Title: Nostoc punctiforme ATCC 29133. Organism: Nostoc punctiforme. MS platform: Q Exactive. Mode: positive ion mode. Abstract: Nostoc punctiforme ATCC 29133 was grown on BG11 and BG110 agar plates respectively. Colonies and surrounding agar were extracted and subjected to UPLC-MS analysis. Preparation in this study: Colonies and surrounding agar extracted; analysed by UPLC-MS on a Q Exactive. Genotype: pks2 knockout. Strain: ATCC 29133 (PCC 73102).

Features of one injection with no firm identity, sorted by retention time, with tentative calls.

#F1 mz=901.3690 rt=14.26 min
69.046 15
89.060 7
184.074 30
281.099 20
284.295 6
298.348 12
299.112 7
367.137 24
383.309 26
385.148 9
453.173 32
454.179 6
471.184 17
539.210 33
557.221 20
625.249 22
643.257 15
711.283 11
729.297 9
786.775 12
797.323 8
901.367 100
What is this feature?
Small ions: 89.060 C4H9O2+, 69.046 C3H5N2+. Formula: undetermined. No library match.

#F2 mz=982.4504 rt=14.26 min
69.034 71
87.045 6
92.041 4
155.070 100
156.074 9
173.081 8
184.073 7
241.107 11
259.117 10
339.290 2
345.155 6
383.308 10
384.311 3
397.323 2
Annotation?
Small ions: 87.045 C4H7O2+, 69.034 C4H5O+. Formula: undetermined. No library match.

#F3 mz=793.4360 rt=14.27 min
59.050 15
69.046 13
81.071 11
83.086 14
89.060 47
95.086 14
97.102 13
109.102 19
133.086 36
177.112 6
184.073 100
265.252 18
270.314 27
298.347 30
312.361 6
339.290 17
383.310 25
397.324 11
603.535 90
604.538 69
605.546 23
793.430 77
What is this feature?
Small ions: 133.086 C6H13O3+, 109.102 C8H13+, 95.086 C7H11+, 89.060 C4H9O2+, 59.050 C3H7O+. Formula: undetermined. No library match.

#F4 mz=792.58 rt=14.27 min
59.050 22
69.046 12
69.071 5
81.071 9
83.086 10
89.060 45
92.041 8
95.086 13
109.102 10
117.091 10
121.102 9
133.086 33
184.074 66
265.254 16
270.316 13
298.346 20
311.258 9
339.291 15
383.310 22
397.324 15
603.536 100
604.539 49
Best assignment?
Small ions: 133.086 C6H13O3+, 95.086 C7H11+, 89.060 C4H9O2+, 69.046 C3H5N2+, 59.050 C3H7O+. Formula: undetermined. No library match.

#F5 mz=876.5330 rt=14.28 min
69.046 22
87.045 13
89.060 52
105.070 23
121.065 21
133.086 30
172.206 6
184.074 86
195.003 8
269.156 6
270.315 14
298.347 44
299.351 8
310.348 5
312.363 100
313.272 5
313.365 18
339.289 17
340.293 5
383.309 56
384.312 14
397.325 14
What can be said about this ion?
Small ions: 133.086 C6H13O3+, 121.065 C8H9O+, 105.070 C8H9+, 89.060 C4H9O2+, 69.046 C3H5N2+. Formula: undetermined. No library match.

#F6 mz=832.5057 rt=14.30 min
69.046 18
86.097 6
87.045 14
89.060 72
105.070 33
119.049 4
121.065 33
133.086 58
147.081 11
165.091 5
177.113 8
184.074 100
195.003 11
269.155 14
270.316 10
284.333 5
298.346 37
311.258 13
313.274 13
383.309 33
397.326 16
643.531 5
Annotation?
Small ions: 133.086 C6H13O3+, 121.065 C8H9O+, 105.070 C8H9+, 89.060 C4H9O2+, 69.046 C3H5N2+. Formula: undetermined. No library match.

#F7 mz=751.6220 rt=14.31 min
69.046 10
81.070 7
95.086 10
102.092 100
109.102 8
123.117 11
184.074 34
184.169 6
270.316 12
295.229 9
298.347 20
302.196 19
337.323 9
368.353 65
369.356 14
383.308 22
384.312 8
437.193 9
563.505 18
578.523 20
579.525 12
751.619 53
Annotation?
Small ions: 123.117 C9H15+, 109.102 C8H13+, 102.092 C5H12NO+, 95.086 C7H11+, 69.046 C3H5N2+. Formula: undetermined. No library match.

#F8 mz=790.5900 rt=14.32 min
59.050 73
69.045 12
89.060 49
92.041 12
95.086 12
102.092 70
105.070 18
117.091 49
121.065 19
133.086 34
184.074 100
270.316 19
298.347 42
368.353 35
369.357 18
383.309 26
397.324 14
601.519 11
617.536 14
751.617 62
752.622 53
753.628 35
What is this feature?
Small ions: 133.086 C6H13O3+, 117.091 C6H13O2+, 102.092 C5H12NO+, 89.060 C4H9O2+, 59.050 C3H7O+. Formula: undetermined. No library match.

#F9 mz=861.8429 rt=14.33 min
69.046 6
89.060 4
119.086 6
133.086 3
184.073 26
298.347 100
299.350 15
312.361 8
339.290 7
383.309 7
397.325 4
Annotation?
Small ions: 119.086 C9H11+, 69.046 C3H5N2+. Formula: undetermined. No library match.

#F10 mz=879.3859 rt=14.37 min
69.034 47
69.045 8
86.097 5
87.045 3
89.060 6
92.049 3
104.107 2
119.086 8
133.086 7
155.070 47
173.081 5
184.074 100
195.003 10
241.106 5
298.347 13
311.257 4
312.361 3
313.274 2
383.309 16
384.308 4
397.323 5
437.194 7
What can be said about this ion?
Small ions: 133.086 C6H13O3+, 119.086 C9H11+, 89.060 C4H9O2+, 69.045 C3H5N2+, 69.034 C4H5O+. Formula: undetermined. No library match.

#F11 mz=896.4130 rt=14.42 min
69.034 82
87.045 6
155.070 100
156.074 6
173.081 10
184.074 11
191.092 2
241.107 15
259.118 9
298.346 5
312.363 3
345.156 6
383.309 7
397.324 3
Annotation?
Small ions: 87.045 C4H7O2+, 69.034 C4H5O+. Formula: undetermined. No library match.

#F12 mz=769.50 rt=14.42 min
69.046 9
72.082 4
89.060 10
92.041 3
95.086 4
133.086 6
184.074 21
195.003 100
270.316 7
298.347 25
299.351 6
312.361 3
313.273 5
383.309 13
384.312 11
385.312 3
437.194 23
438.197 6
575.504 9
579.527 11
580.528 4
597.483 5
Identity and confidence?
Small ions: 133.086 C6H13O3+, 89.060 C4H9O2+, 69.046 C3H5N2+. Formula: undetermined. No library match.

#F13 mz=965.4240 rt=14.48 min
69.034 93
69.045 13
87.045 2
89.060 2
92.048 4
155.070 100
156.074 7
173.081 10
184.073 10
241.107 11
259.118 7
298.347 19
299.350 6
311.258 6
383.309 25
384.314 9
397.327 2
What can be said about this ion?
Small ions: 69.045 C3H5N2+, 69.034 C4H5O+. Formula: undetermined. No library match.

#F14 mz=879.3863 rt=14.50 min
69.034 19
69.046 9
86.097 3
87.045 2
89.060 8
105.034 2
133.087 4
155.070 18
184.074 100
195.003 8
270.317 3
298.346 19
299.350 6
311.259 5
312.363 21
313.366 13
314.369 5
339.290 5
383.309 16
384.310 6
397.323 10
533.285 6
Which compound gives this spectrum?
Small ions: 89.060 C4H9O2+, 69.046 C3H5N2+, 69.034 C4H5O+. Formula: undetermined. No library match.

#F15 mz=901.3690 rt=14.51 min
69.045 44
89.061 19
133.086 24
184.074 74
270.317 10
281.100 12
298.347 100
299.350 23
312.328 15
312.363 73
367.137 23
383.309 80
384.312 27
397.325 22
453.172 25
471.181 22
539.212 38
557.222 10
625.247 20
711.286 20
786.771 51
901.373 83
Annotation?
Small ions: 133.086 C6H13O3+, 89.061 C4H9O2+, 69.045 C3H5N2+. Formula: undetermined. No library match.
